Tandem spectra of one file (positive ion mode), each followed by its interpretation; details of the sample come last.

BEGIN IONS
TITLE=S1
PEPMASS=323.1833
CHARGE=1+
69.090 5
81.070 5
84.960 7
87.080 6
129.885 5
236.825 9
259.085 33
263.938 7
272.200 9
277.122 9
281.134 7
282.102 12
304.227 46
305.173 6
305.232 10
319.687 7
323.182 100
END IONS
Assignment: Neutral losses: H2O to 305.173. Small ions: 87.080 C5H11O+, 81.070 C6H9+. Retention time: 249 s.

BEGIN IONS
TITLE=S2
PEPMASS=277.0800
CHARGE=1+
93.070 4
107.086 3
121.101 2
125.015 3
135.117 3
165.070 100 C13H9+
166.073 5
199.031 13 C13H8Cl+ (C6H6 lost)
241.101 20 C19H13+ (HCl lost)
242.109 25 C19H14+•
277.078 77 precursor
END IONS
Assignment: Ion formula probably C19H14Cl+. Retention time: 277 s.
Candidates, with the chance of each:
- (2-Chlorophenyl)diphenylmethanol, OC(c1ccccc1)(c1ccccc1)c1ccccc1Cl as [M+H-H2O]+, p=30%
- 9-(3-chlorophenyl)-4aH-fluorene, Clc1cccc(C2=C3C=CC=CC3c3ccccc32)c1 as [M+H]+, p=4%
- none of these, p=66%

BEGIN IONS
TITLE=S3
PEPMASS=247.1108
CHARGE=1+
70.065 100 C4H8N+
71.069 4
124.088 5
130.978 4
182.956 5
206.013 3
224.927 16
247.111 25 precursor
END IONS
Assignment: Tentatively Prolyl-Methionine, CSCCC(NC(=O)C1CCCN1)C(=O)O or a related isomer (C10H18N2O3S, [M+H]+). Class: Carboxylic acids and derivatives. Retention time: 134 s.
Candidates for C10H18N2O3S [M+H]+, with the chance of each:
- Prolyl-Methionine, CSCCC(NC(=O)C1CCCN1)C(=O)O, p=51%
- none of these, p=49%

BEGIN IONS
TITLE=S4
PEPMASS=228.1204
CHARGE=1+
56.965 2
62.002 2 C4N+
66.926 2
70.065 11 C4H8N+
84.044 8 C4H6NO+
84.081 10 C5H10N+
86.097 21 C5H12N+
88.076 3 C4H10NO+
113.060 2 C6H9O2+
116.070 15 C5H10NO2+
124.931 2
130.086 4 C6H12NO2+ (C3H7NaO2 lost)
133.032 2
140.862 2
166.123 4
172.952 2
187.917 4
201.122 3
204.969 2
205.928 3
212.091 3
212.127 3
228.121 100 precursor
END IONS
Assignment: [M+Na]+ of C9H19NO4; best candidate, uncertain: Dexpanthenol, CC(C)(CO)C(O)C(=O)NCCCO. Another ion of the same compound would help confirm this. Retention time: 33 s.

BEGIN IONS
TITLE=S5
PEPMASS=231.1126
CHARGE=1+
84.960 2
160.076 6 C10H10NO+ (C3H5NO lost)
168.081 1
202.085 11 C12H12NO2+ (CH3N lost)
213.102 71 C13H13N2O+ (H2O lost)
213.969 1
214.106 8
231.113 100 precursor
END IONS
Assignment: Likely formula C13H14N2O2 ([M+H]+, ion C13H15N2O2+). Retention time: 108 s.

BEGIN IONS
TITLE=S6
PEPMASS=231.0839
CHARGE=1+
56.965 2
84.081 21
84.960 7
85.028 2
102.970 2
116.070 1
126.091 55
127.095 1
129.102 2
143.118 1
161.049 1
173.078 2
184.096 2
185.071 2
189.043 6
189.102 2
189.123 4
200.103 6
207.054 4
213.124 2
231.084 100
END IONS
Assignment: Small ions: 126.091 C7H12NO+, 84.081 C5H10N+. Often a marker: 84.081 (lysine or pipecolate immonium); isomers are possible. Retention time: 30 s.

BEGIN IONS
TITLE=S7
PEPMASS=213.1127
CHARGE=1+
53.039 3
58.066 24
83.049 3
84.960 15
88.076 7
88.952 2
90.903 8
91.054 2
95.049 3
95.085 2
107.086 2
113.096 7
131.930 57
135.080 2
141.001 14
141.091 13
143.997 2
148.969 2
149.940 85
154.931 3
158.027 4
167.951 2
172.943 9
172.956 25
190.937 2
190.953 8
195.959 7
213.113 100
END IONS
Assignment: Likely inorganic or metal-containing ion. Retention time: 143 s.

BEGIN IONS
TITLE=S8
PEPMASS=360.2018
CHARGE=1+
53.063 2
62.060 4 C2H8NO+
70.029 2
81.070 5 C6H9+
84.081 3
102.091 100 C5H12NO+
123.117 29 C9H15+
177.088 2
218.868 3
234.102 2
272.867 3
290.878 8
346.157 3
360.202 37 precursor
END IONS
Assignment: Likely formula C17H29NO7 ([M+H]+, ion C17H30NO7+). Retention time: 62 s.
Candidates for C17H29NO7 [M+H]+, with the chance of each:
- CC1(C)CC(OC(=O)CC(CC(=O)O)C(=O)O)CC(C)(C)N1CCO (in silico), p=13%
- none of these, p=87%

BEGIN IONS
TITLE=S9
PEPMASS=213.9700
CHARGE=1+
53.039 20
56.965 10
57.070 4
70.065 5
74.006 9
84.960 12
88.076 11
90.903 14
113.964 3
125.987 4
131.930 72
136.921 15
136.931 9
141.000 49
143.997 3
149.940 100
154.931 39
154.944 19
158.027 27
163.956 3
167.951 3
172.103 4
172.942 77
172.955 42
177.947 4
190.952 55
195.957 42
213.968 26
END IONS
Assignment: Likely inorganic or metal-containing ion. Retention time: 102 s.

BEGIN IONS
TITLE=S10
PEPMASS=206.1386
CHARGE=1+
58.066 13 C3H8N+
59.050 2
69.070 3
74.024 8 C2H4NO2+
76.076 84 C3H10NO+
84.044 3
84.960 3
85.065 4
95.049 4 C6H7O+
102.055 21 C4H8NO2+ (piece *C(=O)NCCCO)
103.075 6 C5H11O2+ (piece *C(O)C(C)(C)CO)
116.053 4
120.081 100 C8H10N+ (CH10O4 lost)
131.049 3
166.086 23
170.117 14 C9H16NO2+ (2 H2O lost)
188.128 27 C9H18NO3+ (H2O lost)
206.138 48 precursor
END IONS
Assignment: [M+H]+ of C9H19NO4, probably Dexpanthenol, CC(C)(CO)C(O)C(=O)NCCCO. Retention time: 33 s.
Candidates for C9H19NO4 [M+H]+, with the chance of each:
- Dexpanthenol, CC(C)(CO)C(O)C(=O)NCCCO, p=73%
- none of these, p=27%

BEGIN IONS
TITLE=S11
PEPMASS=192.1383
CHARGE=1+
72.045 3
91.054 2
100.076 5 C5H10NO+ (C7H8 lost)
105.070 2
107.960 18
110.009 3
119.049 100 C8H7O+ (C4H11N lost)
120.053 4
128.019 13
133.101 3
146.030 2
146.974 3
151.036 3
151.949 4
192.138 73 precursor
END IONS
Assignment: The ion is C12H18NO+. Class: Benzene and substituted derivatives. This scan alone may not settle the call. Retention time: 268 s.

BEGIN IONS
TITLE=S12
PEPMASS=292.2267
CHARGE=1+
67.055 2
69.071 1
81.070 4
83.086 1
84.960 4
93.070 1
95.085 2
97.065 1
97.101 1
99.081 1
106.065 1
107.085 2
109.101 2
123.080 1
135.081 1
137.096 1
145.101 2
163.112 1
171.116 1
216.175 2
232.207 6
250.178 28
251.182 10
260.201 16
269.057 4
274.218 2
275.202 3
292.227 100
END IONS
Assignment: Ion formula probably C18H30NO2+. This scan alone may not settle the call. Retention time: 280 s.

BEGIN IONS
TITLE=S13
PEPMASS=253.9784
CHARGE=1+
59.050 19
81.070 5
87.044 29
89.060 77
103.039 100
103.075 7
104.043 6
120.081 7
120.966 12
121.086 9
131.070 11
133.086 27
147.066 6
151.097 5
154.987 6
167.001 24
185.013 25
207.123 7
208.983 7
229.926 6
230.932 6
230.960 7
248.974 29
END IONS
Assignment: Not annotated. Retention time: 56 s.

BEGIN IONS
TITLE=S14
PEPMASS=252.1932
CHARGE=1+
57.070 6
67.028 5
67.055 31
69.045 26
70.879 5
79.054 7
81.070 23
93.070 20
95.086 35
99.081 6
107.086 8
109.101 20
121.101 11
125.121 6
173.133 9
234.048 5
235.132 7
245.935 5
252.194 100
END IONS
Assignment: Small ions: 99.081 C6H11O+, 57.070 C4H9+. Retention time: 264 s.

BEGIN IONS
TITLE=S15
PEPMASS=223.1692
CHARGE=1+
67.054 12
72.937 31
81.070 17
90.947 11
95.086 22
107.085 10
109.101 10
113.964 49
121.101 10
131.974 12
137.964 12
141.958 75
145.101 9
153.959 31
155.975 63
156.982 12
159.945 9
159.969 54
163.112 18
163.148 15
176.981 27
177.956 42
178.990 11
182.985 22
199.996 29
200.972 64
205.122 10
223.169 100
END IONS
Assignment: Ion formula probably C14H23O2+. Much of the strong signal is not assigned to this ion. Retention time: 198 s.

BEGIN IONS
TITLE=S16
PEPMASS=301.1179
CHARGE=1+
66.075 6
72.937 5
109.101 10 C8H13+
142.101 7
154.932 9
168.216 7
172.942 9
190.952 8
195.958 15
196.987 7
210.092 6 C14H12NO+ (C2H5NO3 lost)
213.970 13
227.118 24 C14H15N2O+ (C2H2O3 lost)
241.097 42 C14H13N2O2+ (C2H4O2 lost)
255.113 100 C15H15N2O2+ (CH2O2 lost)
283.108 29 C16H15N2O3+ (H2O lost)
END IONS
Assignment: Likely formula C16H16N2O4 ([M+H]+, ion C16H17N2O4+). Retention time: 211 s.
Candidates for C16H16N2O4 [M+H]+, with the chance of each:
- C=CC1=C(C)C(=CC2=C(C)C(=CCC(=O)O)C(=O)N2)NC1=O (in silico), p=5%
- C=CC1=C(C)C(=O)NC1=CC1=C(C)C(=CCC(=O)O)C(=O)N1 (in silico), p=5%
- none of these, p=90%

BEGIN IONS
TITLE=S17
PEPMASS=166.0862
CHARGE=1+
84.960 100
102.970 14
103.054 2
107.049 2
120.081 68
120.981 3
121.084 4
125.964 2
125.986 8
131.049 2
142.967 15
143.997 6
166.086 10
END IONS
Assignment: The ion is C9H12NO2+. Much of the strong signal is not assigned to this ion. Retention time: 45 s.

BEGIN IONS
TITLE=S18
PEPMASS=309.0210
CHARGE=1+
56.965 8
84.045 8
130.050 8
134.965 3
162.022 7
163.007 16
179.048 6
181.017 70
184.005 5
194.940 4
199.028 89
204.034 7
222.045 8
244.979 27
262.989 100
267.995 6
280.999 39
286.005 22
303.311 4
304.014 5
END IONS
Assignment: Likely calcium adduct ion: CaC11H13N2O4S+. Retention time: 133 s.

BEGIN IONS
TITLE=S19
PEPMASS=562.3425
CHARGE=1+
53.025 4
70.065 26
86.097 24
87.044 46 C4H7O2+
88.047 5
89.060 100 C4H9O2+
103.039 61 C4H7O3+
120.081 42
121.085 5
129.102 7
133.086 53 C6H13O3+
136.076 20
147.064 7
177.112 14 C8H17O4+
205.127 6
233.166 9
263.741 6
276.002 6
365.985 7
369.335 6 C23H45O3+
399.815 6
500.671 6
END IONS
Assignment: The ion is C24H52NO13+. Class: Carboxylic acids and derivatives. This scan alone may not settle the call. Retention time: 174 s.

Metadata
Organism: Mus musculus
Instrument: Q Exactive
Material: serum
Extract: methanol-water (4:1)
Treatment: sleep deprivation
Strain: C57BL/6N
Method: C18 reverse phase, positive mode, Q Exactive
Title: ONR Primary - plasma
Repository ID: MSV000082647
